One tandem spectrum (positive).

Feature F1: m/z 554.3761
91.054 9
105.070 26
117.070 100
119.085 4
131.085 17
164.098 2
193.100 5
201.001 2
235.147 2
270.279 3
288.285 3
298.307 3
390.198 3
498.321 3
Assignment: By mass alone: 131.085 C10H11+, 117.070 C9H9+, 105.070 C8H9+, 91.054 C7H7+. No formula scored well. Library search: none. RT = 2043 s

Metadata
Source: Homo sapiens
Mass spectrometer: LTQ Orbitrap Velos
Preparation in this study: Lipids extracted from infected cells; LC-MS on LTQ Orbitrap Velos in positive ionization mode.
Material: cells
Strain: 2B4
Method: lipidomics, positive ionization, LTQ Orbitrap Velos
Treatment: mock infection
Dose: MOI 5
Time: 12 h post-infection
Title: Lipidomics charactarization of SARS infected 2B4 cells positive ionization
